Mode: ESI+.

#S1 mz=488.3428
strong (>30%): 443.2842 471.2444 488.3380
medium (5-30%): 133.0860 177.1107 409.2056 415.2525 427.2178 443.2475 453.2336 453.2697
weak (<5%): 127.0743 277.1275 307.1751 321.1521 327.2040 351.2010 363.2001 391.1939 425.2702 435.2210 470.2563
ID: Precursor loses C2H7N to 443.2842. Small ions: 133.0860 C6H13O3+. No formula scored well. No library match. Elutes at 4.6 min.

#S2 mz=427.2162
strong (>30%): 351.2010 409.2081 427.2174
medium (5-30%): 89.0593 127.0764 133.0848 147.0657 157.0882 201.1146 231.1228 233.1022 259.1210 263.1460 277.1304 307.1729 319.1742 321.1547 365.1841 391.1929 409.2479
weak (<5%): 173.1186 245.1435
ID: Tentative composition C18H35O11+. This scan alone may not settle the call. Elutes at 4.6 min.
Possible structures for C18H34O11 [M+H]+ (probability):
- O=C(O)CCOCCOCCOCCOCCOCCOCCOCCC(=O)O, p=0.25
- COC(=O)COCCOCCOCCOCCOCCOCCOCC(=O)OC, p=0.04
- COC(=O)COCCOCCOCCOCCOCCOCCOCCC(=O)O, p=0.04
- COC(=O)CCOCCOCCOCCOCCOCCOCCOCC(=O)O, p=0.03
- other, p=0.64
Peaks:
- 427.2174: C18H35O11+ (precursor)
- 409.2081: C18H33O10+ (loss of H2O)
- 391.1929: C18H31O9+ (loss of 2 H2O)
- 351.2010: C16H31O8+ (loss of C2H4O3)
- 321.1547: C14H25O8+
- 319.1742: C15H27O7+
- 307.1729: C14H27O7+
- 233.1022: C10H17O6+
- 231.1228: C11H19O5+
- 147.0657: C6H11O4+
- 133.0848: C6H13O3+
- 89.0593: C4H9O2+

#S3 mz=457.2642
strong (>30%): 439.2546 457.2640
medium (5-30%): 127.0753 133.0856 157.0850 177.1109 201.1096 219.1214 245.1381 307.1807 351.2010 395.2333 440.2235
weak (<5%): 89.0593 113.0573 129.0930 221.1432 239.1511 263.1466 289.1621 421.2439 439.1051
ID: Precursor loses H2O to 439.2546. Tentative formulas, best first: C21H37N4O7+ (85% of fragment height). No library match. Elutes at 4.7 min.

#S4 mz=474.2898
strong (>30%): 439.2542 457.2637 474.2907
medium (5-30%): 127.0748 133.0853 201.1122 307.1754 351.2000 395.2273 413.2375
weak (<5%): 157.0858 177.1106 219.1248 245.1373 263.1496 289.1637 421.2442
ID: Precursor loses NH3 to 457.2637. No formula scored well. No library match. Elutes at 4.7 min.

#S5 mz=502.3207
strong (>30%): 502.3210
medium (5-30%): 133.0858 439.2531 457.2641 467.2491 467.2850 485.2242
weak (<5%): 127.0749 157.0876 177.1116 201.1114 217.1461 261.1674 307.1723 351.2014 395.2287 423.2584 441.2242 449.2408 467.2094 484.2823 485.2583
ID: Tentative composition C22H48NO11+. Another ion of the same compound would help confirm this. Elutes at 4.7 min.
Peaks:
- 502.3210: C22H48NO11+ (precursor)
- 467.2850: C22H43O10+ (loss of H2O + NH3)
- 457.2641: C20H41O11+ (loss of C2H7N)
- 439.2531: C20H39O10+ (loss of C2H9NO)
- 423.2584: C20H39O9+ (loss of C2H9NO2)
- 261.1674: C13H25O5+
- 217.1461: C14H19NO+•
- 201.1114: C10H17O4+
- 177.1116: C8H17O4+
- 133.0858: C6H13O3+
- 127.0749: C7H11O2+

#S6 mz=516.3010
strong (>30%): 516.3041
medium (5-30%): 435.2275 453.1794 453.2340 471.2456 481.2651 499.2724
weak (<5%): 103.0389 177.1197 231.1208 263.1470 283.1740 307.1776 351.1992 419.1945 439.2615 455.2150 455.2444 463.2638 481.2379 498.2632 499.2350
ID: Precursor loses NH3 to 499.2724. Small ions: 103.0389 C4H7O3+. No formula scored well. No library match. Elutes at 4.7 min.

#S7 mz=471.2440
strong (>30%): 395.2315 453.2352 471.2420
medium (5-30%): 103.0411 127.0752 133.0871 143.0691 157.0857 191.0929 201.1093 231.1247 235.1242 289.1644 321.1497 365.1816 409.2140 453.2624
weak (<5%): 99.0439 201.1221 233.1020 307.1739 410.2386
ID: Tentative formulas, best first: C21H35N4O8+ (84% of fragment height). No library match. Elutes at 4.7 min.

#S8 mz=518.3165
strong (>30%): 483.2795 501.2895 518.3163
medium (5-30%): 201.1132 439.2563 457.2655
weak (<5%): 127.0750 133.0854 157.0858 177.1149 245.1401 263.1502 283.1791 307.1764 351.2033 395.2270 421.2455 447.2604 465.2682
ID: Precursor loses NH3 to 501.2895, H2O + NH3 to 483.2795. No formula scored well. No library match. Elutes at 4.7 min.

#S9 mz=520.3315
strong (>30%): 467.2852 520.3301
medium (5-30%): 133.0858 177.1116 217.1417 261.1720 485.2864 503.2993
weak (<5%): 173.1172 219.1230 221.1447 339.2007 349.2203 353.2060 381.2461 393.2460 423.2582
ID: Tentatively undecaethylene glycol, OCCOCCOCCOCCOCCOCCOCCOCCOCCOCCOCCO (C22H46O12, [M+NH4]+). Elutes at 4.7 min.
Possible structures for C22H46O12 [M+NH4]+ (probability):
- undecaethylene glycol, OCCOCCOCCOCCOCCOCCOCCOCCOCCOCCOCCO, p=0.51
- other, p=0.49
Peaks:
- 520.3301: C22H50NO12+ (precursor)
- 467.2852: C22H43O10+ (loss of 2 H2O + NH3)
- 217.1417: C11H21O4+
- 177.1116: C8H17O4+
- 133.0858: C6H13O3+

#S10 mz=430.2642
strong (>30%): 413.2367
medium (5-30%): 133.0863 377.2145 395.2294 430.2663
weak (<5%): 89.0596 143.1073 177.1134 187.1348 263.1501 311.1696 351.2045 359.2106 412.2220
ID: Tentative composition C18H40NO10+. The call may need more than this one scan. Elutes at 4.8 min.
Peaks:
- 430.2663: C18H40NO10+ (precursor)
- 413.2367: C18H37O10+ (loss of NH3)
- 377.2145: C18H33O8+ (loss of 2 H2O + NH3)
- 133.0863: C6H13O3+

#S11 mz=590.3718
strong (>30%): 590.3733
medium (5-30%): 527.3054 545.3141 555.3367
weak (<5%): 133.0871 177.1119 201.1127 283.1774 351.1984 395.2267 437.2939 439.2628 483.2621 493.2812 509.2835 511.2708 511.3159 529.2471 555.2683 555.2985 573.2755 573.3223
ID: Precursor loses C2H7N to 545.3141. No formula scored well. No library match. Elutes at 4.8 min.

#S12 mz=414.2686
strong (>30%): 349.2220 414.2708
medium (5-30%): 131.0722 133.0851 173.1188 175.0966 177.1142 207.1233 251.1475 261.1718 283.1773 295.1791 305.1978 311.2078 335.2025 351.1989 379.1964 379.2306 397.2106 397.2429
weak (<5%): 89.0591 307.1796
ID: Tentative composition C18H40NO9+. The call may need more than this one scan. Elutes at 4.8 min.
Peaks:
- 414.2708: C18H40NO9+ (precursor)
- 397.2429: C18H37O9+ (loss of NH3)
- 379.2306: C18H35O8+ (loss of H2O + NH3)
- 351.1989: C16H31O8+ (loss of C2H9NO)
- 349.2220: C17H33O7+ (loss of CH7NO2)
- 311.2078: C17H29NO4+•
- 283.1773: C15H25NO4+•
- 251.1475: C11H23O6+
- 207.1233: C9H19O5+
- 177.1142: C11H15NO+•
- 175.0966: C8H15O4+
- 173.1188: C12H15N+•
- 133.0851: C6H13O3+
- 89.0591: C4H9O2+

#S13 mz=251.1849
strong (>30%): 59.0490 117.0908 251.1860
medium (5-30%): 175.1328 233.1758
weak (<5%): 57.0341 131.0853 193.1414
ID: Tentatively Tetrapropylene glycol, CC(O)COC(C)COC(C)COC(C)CO (C12H26O5, [M+H]+). Likely class: Organooxygen compounds. Elutes at 4.9 min.
Possible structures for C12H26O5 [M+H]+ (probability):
- Tetrapropylene glycol, CC(O)COC(C)COC(C)COC(C)CO, p=0.52
- CC(O)COCC(C)OC(C)COCC(C)O, p=0.07
- 1-[2-[2-(2-hydroxypropoxy)propoxy]propoxy]propan-2-ol, CC(O)COCC(C)OCC(C)OCC(C)O, p=0.06
- 3-[3-[3-(3-hydroxypropoxy)propoxy]propoxy]propan-1-ol, OCCCOCCCOCCCOCCCO, p=0.04
- other, p=0.31
Peaks:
- 251.1860: C12H27O5+ (precursor)
- 175.1328: C9H19O3+ (loss of C3H8O2)
- 117.0908: C6H13O2+
- 59.0490: C3H7O+
- 57.0341: C3H5O+

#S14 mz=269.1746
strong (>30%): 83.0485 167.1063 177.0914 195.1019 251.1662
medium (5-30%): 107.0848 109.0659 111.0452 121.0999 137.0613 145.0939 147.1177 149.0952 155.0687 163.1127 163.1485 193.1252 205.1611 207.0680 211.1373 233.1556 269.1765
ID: The ion is C15H25O4+. This scan alone may not settle the call. Elutes at 5.0 min.

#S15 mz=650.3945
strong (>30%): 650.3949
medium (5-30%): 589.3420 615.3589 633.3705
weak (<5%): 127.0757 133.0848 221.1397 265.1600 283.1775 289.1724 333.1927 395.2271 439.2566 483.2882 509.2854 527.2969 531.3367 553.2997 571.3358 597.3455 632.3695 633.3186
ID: No formula scored well. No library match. Elutes at 5.0 min.

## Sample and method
Source: Escherichia coli
Mass spectrometer: TripleTOF 6600
Time: 5 h (logarithmic phase)
Strain: W3110
Dataset: Multi-omics of E coli W3110 microbeMASST submission
Keywords: Lipidome, Metabolome, Growth phase, E. coli W3110
